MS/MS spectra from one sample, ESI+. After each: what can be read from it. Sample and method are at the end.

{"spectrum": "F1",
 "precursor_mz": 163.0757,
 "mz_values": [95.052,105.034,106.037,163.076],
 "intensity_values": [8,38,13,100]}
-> C10H11O2+; most likely C10H10O2 as [M+H]+. No structure assigned. This scan alone may not settle the call. Estimated probability 0.77. Elutes at 239 s.
Peak assignments: 105.034 C7H5O+ (loss of C3H6O) | 163.076 C10H11O2+ (precursor)
Ranked candidates: 0.39 Benzoylacetone, CC(=O)CC(=O)c1ccccc1 as [M+H]+ | 0.31 Allyl benzoate, C=CCOC(=O)c1ccccc1 as [M+H]+ | 0.03 3-hydroxypropyl benzoate, O=C(OCCCO)c1ccccc1 as [M+H-H2O]+ | 0.27 other

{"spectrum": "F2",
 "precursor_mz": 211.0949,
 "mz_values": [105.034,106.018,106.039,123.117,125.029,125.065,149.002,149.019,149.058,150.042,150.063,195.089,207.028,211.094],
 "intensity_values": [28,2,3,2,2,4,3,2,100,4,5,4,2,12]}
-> Composition C11H15O4+; not identified further. This scan alone may not settle the call. Some main peaks are unassigned, so the spectrum may be mixed. Elutes at 226 s.

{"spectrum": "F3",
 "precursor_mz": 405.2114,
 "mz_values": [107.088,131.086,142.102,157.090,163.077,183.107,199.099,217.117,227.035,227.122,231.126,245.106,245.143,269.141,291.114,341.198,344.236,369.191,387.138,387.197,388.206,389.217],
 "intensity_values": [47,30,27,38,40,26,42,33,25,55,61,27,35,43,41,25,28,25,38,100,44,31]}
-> Precursor loses 2 H2O to 369.191, CH2O2 + H2O to 341.198. Low-mass fragments fit 131.086 C10H11+. Elutes at 232 s.

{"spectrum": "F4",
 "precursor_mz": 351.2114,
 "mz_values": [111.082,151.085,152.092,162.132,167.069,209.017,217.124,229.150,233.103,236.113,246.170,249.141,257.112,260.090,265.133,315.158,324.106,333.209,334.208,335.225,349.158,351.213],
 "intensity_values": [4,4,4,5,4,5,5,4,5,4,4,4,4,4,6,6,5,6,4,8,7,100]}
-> Tentative composition C20H31O5+. This scan alone may not settle the call. Elutes at 231 s.

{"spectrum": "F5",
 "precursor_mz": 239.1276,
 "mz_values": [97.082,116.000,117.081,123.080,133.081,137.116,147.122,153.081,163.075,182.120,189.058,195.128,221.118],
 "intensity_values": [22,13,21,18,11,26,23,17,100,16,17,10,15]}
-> Tentative composition C13H19O4+. This scan alone may not settle the call. Elutes at 215 s.

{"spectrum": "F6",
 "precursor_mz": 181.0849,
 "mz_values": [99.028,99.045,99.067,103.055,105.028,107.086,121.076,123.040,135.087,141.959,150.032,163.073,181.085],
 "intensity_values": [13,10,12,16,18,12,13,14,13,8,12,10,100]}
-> Composition C10H13O3+; not identified further. This scan alone may not settle the call. Elutes at 229 s.

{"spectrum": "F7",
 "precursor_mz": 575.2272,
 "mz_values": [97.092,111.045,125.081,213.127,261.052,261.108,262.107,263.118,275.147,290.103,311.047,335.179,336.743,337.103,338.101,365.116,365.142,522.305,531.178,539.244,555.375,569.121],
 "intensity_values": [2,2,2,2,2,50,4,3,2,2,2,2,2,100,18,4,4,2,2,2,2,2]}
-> Tentative composition C31H36NaO9+. Estimated probability 0.60. Elutes at 241 s.
Peak assignments: 261.108 C13H18NaO4+ | 337.103 C18H18NaO5+ | 365.116 C23H18NaO3+ | 365.142 C22H21O5+

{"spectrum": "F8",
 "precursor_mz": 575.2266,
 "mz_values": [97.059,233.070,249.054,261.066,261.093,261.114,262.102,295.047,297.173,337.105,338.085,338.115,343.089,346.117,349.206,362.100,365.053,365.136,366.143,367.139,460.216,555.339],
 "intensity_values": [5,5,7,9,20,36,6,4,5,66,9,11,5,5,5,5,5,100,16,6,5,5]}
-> C31H36NaO9+; most likely C31H36O9 as [M+Na]+. No structure assigned. This scan alone may not settle the call. Estimated probability 0.74. Elutes at 239 s.
Peak assignments: 261.114 C15H17O4+ | 295.047 C13H11O8+ | 297.173 C16H25O5+

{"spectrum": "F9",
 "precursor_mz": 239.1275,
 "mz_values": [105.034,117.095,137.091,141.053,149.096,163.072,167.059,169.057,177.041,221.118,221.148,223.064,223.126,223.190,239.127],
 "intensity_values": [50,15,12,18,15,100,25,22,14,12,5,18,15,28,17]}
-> Composition C13H19O4+; not identified further. This scan alone may not settle the call. Some main peaks are unassigned, so the spectrum may be mixed. Elutes at 213 s.

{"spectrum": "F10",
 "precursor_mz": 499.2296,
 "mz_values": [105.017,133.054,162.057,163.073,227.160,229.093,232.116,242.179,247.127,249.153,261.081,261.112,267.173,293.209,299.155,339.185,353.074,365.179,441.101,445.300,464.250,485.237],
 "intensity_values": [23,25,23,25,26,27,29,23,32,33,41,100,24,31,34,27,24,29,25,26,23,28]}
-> Composition C26H36NaO8+; not identified further. This ion alone may not settle the call. Some main peaks are unassigned, so the spectrum may be mixed. Elutes at 238 s.

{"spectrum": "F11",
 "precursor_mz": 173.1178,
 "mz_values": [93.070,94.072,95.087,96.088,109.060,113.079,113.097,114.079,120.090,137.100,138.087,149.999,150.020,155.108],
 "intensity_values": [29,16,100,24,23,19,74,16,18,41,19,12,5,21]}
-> Tentative composition C9H17O3+. Estimated probability 0.55. Elutes at 215 s.
Peak assignments: 93.070 C7H9+ (loss of C2H8O3) | 95.087 C7H11+ (loss of C2H6O3) | 113.097 C7H13O+ (loss of C2H4O2) | 155.108 C9H15O2+ (loss of H2O)
Ranked candidates for C9H16O3 [M+H]+: 0.11 (2,4-dimethyloxan-4-yl) acetate, CC(=O)OC1(C)CCOC(C)C1 | 0.05 3-oxo-nonanoic acid, CCCCCCC(=O)CC(=O)O | 0.84 other

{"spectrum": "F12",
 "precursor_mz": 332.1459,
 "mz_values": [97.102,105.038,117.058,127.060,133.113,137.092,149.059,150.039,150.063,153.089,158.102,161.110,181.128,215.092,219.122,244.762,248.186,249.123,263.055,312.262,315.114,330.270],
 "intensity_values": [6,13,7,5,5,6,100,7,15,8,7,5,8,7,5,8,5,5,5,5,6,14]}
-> C18H22NO5+; most likely C18H18O5 as [M+NH4]+. No structure assigned. This scan alone may not settle the call. Estimated probability 0.71. Elutes at 238 s.
Peak assignments: 97.102 C7H13+ | 149.059 C9H9O2+ (loss of C9H13NO3) | 150.039 C4H8NO5+ (loss of C14H14) | 215.092 C10H15O5+ (loss of C8H7N)
Ranked candidates for C18H18O5 [M+NH4]+: 0.32 Diethylene glycol dibenzoate, O=C(OCCOCCOC(=O)c1ccccc1)c1ccccc1 | 0.68 other

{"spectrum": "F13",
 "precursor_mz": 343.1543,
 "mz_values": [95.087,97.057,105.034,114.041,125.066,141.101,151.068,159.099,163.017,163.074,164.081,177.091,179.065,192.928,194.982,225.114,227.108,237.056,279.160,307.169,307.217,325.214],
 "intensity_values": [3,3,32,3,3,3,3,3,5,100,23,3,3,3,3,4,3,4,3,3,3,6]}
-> [M+H]+ of C20H22O5; best candidate, uncertain: Di(propylene glycol) dibenzoate, CC(COCC(C)OC(=O)c1ccccc1)OC(=O)c1ccccc1. Class: Benzene and substituted derivatives. Estimated probability 0.58. Elutes at 221 s.
Peak assignments: 105.034 C7H5O+ | 163.074 C10H11O2+ (loss of C10H12O3)
Ranked candidates for C20H22O5 [M+H]+: 0.58 Di(propylene glycol) dibenzoate, CC(COCC(C)OC(=O)c1ccccc1)OC(=O)c1ccccc1 | 0.11 2-(2-benzoyloxypropoxy)propyl benzoate, CC(COC(=O)c1ccccc1)OCC(C)OC(=O)c1ccccc1 | 0.10 3-(3-benzoyloxypropoxy)propyl benzoate, O=C(OCCCOCCCOC(=O)c1ccccc1)c1ccccc1 | 0.09 2-(1-benzoyloxypropan-2-yloxy)propyl benzoate, CC(COC(=O)c1ccccc1)OC(C)COC(=O)c1ccccc1 | 0.12 other

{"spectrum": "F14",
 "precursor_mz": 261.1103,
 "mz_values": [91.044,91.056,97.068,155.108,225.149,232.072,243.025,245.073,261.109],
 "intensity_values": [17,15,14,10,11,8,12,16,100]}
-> Composition C13H18NaO4+; not identified further. This ion alone may not settle the call. Elutes at 214 s.

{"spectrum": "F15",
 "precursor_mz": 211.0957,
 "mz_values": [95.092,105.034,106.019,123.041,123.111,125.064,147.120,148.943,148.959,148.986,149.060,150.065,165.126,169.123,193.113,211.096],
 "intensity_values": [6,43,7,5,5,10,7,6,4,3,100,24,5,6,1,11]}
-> [M+H]+ of C11H14O4, probably 2-(2-Hydroxyethoxy)ethyl benzoate, O=C(OCCOCCO)c1ccccc1. Class: Benzene and substituted derivatives. This scan alone may not settle the call. Estimated probability 0.76. Elutes at 228 s.
Peak assignments: 105.034 C7H5O+ benzoyl | 149.060 C9H9O2+ (*CCOC(=O)c1ccccc1) | 211.096 C11H15O4+ (precursor)
Ranked candidates for C11H14O4 [M+H]+: 0.76 2-(2-Hydroxyethoxy)ethyl benzoate, O=C(OCCOCCO)c1ccccc1 | 0.24 other

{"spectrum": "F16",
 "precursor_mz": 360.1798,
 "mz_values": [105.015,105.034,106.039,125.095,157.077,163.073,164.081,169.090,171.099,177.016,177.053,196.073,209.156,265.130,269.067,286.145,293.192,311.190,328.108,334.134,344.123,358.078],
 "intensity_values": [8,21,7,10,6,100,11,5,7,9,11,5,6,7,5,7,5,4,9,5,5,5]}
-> Tentative composition C20H26NO5+. Some main peaks are unassigned, so the spectrum may be mixed. Elutes at 240 s.

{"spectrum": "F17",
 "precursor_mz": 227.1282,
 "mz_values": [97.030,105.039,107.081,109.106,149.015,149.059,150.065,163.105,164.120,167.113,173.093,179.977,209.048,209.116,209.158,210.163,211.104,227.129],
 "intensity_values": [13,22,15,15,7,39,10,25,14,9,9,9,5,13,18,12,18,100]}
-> Composition C12H19O4+; not identified further. This scan alone may not settle the call. Elutes at 221 s.

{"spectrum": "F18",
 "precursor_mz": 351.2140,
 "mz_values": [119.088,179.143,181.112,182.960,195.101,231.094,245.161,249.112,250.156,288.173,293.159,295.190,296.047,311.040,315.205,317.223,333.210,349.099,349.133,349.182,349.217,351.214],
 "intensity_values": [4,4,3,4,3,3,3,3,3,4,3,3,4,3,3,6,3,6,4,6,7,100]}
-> Tentative composition C20H31O5+. This scan alone may not settle the call. Elutes at 224 s.

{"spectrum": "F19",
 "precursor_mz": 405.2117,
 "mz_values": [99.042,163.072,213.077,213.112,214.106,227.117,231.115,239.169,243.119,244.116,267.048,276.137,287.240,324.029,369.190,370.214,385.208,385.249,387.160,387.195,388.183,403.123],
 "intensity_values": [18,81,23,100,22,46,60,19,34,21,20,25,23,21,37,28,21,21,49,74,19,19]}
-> Precursor loses NH3 to 388.183, HF to 385.208, 2 H2O to 369.190. Elutes at 231 s.

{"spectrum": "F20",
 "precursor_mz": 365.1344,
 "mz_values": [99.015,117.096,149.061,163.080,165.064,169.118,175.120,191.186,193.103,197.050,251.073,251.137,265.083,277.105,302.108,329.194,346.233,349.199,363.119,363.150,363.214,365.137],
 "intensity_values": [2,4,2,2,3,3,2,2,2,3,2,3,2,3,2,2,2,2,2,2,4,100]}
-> Composition C20H22NaO5+; not identified further. This ion alone may not settle the call. Elutes at 221 s.

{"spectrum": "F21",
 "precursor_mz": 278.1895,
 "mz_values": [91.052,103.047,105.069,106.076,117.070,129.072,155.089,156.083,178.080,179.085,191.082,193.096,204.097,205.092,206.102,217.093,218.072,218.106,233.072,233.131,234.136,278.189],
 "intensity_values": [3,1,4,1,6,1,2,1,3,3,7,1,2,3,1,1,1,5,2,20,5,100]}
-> Composition C20H24N+; not identified further. This scan alone may not settle the call. Estimated probability 0.97. Elutes at 246 s.
Peak assignments: 105.069 C8H9+ (loss of C12H15N) | 117.070 C9H9+ (loss of C11H15N) | 129.072 C10H9+ (loss of C10H15N) | 179.085 C14H11+ (loss of C6H13N) | 233.131 C18H17+ (loss of C2H7N) | 278.189 C20H24N+ (precursor)

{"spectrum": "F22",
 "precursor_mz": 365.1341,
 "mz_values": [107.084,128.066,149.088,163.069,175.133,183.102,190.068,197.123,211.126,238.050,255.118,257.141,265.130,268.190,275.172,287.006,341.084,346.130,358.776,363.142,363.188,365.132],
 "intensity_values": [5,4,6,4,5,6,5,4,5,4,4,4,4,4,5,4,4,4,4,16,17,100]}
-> Composition C20H22NaO5+; not identified further. This ion alone may not settle the call. Elutes at 219 s.

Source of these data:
Source: Homo sapiens
Acquired on: maXis
This injection: clinical group: deceased; method: reverse phase C18, positive ESI, maXis II; extract: 80% methanol; treatment: decomposition of donor body outdoors; material: skin swab
Study: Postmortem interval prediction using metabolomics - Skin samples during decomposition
